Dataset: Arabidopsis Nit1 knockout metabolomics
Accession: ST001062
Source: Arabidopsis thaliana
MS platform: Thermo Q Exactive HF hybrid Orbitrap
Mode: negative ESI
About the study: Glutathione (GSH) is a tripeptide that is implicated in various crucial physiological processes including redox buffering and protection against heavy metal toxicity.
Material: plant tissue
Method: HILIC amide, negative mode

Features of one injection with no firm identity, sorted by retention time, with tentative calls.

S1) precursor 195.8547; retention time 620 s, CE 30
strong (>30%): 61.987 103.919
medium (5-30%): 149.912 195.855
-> Reads as inorganic or metal-containing ion.

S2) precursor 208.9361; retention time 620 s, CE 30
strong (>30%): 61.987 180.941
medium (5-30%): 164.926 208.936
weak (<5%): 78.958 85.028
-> Reads as inorganic or metal-containing ion.

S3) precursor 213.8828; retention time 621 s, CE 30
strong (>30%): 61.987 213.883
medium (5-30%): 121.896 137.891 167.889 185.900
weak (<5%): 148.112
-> Reads as inorganic or metal-containing ion.

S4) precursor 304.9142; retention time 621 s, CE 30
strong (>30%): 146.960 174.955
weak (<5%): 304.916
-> Reads as inorganic or metal-containing ion. A better scan would help confirm this.

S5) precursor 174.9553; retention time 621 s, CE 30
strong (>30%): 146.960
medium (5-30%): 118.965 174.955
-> Reads as inorganic or metal-containing ion. A better scan would help confirm this.

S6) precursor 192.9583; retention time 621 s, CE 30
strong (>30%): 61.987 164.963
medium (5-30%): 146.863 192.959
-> Reads as inorganic or metal-containing ion. A better scan would help confirm this.

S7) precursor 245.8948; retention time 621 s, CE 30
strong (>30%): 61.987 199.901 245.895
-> Reads as inorganic or metal-containing ion. A better scan would help confirm this.

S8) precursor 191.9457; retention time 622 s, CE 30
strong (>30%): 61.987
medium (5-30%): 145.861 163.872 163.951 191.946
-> Reads as inorganic or metal-containing ion.

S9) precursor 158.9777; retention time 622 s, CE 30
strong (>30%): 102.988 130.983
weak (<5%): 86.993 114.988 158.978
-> Reads as magnesium adduct ion (MgC3H3O6-).

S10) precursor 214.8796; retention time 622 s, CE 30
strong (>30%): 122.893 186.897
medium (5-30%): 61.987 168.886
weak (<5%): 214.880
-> Reads as inorganic or metal-containing ion.

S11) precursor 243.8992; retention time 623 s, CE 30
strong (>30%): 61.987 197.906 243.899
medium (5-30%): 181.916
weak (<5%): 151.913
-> Reads as inorganic or metal-containing ion. A better scan would help confirm this.

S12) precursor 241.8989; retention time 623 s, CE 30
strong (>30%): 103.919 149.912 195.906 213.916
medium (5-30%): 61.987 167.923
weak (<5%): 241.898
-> Reads as inorganic or metal-containing ion.

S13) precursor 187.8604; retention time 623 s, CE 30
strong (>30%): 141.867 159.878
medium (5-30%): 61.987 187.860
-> Reads as inorganic or metal-containing ion.

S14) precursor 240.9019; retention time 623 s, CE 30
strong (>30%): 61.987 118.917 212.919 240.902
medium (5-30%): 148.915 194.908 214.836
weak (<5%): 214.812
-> Reads as inorganic or metal-containing ion.

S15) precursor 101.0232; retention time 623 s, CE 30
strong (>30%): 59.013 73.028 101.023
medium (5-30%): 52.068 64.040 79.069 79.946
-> Tentative composition C4H5O3-.
Peaks:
59.013 C2H3O2- (loss of C2H2O)
73.028 C3H5O2- (loss of CO)
101.023 C4H5O3- (precursor)

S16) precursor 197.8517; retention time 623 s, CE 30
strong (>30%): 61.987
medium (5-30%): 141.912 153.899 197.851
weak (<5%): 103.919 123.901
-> Reads as inorganic or metal-containing ion.
